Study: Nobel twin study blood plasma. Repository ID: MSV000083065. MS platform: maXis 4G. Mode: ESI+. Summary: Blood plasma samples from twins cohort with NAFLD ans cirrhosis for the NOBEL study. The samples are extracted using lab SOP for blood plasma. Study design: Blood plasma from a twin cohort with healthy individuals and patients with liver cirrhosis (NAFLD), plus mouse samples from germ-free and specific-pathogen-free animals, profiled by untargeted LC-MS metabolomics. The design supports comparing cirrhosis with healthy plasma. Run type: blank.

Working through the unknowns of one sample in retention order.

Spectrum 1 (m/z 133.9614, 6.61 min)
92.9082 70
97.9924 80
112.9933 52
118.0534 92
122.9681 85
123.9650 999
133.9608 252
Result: Reads as inorganic or metal-containing ion. Confidence 0.65.

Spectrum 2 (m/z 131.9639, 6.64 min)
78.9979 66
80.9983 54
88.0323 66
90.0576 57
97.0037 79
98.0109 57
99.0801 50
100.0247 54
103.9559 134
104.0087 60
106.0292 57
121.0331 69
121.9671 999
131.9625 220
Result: Reads as inorganic or metal-containing ion. This scan alone may not settle the call. Confidence 0.78.

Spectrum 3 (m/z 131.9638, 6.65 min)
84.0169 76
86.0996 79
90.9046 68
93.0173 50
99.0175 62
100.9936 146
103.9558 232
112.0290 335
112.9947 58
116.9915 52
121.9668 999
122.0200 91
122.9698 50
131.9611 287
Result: Reads as inorganic or metal-containing ion. Confidence 0.80.

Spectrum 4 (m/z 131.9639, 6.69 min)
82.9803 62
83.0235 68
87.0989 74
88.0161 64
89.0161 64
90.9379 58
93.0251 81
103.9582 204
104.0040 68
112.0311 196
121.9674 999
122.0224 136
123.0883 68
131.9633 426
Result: Reads as inorganic or metal-containing ion. Confidence 0.80.

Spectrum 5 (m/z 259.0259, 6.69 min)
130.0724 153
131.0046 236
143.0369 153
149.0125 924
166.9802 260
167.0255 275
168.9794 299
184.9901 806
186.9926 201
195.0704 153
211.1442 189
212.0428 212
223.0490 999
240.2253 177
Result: Losses from the precursor: HCl to 223.0490. No confident formula. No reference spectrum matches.

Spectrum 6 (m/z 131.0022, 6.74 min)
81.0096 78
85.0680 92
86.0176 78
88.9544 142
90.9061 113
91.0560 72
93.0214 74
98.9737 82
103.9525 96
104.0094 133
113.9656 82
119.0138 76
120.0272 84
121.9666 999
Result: Reads as inorganic or metal-containing ion. Confidence 0.80.

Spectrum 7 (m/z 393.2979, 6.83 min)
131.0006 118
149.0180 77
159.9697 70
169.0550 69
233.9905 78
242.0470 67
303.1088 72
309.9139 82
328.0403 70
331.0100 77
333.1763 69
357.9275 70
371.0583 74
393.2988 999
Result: Ion formula probably C22H42NaO4+. This ion alone may not settle the call.

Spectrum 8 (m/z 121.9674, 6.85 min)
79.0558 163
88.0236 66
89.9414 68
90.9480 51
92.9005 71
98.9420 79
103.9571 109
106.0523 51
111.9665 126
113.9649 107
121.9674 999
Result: Reads as inorganic or metal-containing ion. Confidence 0.65.

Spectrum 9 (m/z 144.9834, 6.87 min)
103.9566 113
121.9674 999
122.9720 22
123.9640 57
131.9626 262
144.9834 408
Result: Ion formula probably C5H2N2NaS+. This spectrum alone may not be enough to confirm it. Some main peaks are unassigned, so the spectrum may be mixed.

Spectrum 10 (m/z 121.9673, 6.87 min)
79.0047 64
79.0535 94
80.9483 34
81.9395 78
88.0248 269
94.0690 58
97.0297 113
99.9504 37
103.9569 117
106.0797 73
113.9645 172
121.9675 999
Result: Reads as inorganic or metal-containing ion. This scan alone may not settle the call. Confidence 0.78.

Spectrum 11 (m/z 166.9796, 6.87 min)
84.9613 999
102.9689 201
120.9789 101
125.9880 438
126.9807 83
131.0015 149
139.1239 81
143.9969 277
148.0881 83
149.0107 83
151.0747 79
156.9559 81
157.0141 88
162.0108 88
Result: Probably not a sample metabolite as such: iron adduct ion, FeC6H7O2+. Confidence 0.90.

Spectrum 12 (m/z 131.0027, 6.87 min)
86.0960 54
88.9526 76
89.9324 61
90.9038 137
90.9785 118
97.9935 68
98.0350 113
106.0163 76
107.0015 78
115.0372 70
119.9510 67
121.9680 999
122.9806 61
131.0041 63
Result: Reads as inorganic or metal-containing ion. Confidence 0.80.

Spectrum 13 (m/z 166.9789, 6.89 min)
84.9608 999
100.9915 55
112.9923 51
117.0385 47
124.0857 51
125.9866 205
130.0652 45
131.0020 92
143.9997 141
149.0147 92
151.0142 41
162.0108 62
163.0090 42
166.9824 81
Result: Probably not a sample metabolite as such: iron adduct ion, FeC6H7O2+. Confidence 0.90.

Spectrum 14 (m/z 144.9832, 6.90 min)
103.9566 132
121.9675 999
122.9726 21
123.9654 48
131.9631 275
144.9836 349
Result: Ion formula probably C5H2N2NaS+. This spectrum alone may not be enough to confirm it. Some main peaks are unassigned, so the spectrum may be mixed.

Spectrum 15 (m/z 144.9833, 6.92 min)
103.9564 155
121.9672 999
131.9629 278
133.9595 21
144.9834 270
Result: Ion formula probably C5H2N2NaS+. This spectrum alone may not be enough to confirm it. Some main peaks are unassigned, so the spectrum may be mixed.

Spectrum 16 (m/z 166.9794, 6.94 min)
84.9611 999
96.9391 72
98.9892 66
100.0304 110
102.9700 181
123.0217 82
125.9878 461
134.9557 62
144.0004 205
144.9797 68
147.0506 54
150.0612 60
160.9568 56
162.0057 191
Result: Probably not a sample metabolite as such: iron adduct ion, FeC6H7O2+. Confidence 0.90.

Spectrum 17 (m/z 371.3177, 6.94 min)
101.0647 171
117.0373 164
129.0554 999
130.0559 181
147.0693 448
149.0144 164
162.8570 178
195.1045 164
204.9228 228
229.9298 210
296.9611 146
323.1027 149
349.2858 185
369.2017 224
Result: Ion formula probably C22H43O4+. This scan alone may not settle the call. Some main peaks are unassigned, so the spectrum may be mixed.

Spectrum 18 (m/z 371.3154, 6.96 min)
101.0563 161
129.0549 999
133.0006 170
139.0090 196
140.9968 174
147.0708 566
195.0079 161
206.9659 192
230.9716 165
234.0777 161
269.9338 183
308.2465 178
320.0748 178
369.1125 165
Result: Ion formula probably C22H43O4+. Some main peaks are unassigned, so the spectrum may be mixed.

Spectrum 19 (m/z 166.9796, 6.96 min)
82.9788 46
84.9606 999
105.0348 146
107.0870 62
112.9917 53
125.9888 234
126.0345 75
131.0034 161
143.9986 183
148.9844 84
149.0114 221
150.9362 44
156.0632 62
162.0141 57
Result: Probably not a sample metabolite as such: iron adduct ion, FeC6H7O2+. This scan alone may not settle the call. Confidence 0.88.

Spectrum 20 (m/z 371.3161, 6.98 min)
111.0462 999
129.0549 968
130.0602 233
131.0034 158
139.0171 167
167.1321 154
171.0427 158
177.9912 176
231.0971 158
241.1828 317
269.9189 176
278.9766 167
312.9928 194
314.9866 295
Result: Ion formula probably C22H43O4+. Some main peaks are unassigned, so the spectrum may be mixed.

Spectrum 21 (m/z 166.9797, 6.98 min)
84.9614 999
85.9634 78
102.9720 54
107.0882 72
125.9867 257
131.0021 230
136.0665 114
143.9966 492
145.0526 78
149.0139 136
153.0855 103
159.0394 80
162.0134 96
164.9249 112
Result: Probably not a sample metabolite as such: iron adduct ion, FeC6H7O2+. Confidence 0.90.

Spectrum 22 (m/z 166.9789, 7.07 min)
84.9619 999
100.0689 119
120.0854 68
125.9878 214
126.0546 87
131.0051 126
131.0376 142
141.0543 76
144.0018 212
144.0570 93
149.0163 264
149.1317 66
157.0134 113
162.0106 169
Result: Probably not a sample metabolite as such: iron adduct ion, FeC6H7O2+. Confidence 0.90.

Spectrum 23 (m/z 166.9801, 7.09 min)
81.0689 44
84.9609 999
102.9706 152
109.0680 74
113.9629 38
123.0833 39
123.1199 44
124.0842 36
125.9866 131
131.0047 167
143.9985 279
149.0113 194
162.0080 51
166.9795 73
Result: Probably not a sample metabolite as such: iron adduct ion, FeC6H7O2+. Confidence 0.90.

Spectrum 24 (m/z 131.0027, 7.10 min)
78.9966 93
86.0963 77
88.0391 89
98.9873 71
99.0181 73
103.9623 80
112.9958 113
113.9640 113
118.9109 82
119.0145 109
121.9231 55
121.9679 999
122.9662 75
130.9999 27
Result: Reads as inorganic or metal-containing ion. This scan alone may not settle the call. Confidence 0.78.

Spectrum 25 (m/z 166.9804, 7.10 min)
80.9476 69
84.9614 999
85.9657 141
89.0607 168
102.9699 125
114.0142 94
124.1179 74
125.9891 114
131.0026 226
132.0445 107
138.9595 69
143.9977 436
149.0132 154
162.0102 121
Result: Probably not a sample metabolite as such: iron adduct ion, FeC6H7O2+. Confidence 0.90.

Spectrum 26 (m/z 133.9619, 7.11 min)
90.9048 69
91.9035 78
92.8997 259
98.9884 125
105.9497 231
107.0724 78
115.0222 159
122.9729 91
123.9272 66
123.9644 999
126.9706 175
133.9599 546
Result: Reads as inorganic or metal-containing ion. This scan alone may not settle the call. Confidence 0.60.

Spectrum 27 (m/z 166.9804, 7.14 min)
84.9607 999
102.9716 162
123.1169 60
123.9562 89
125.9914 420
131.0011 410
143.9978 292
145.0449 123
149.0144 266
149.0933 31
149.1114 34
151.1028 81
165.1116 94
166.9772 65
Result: Probably not a sample metabolite as such: iron adduct ion, FeC6H7O2+. Confidence 0.90.

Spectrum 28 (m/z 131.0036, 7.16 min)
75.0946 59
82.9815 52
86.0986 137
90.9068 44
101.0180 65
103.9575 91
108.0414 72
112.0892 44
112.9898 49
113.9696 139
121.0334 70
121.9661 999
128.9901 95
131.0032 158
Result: Reads as inorganic or metal-containing ion. Confidence 0.80.

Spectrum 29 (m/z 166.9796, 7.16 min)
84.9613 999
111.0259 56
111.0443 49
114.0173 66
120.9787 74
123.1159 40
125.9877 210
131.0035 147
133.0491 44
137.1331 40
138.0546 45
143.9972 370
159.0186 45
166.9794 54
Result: Probably not a sample metabolite as such: iron adduct ion, FeC6H7O2+. Confidence 0.90.
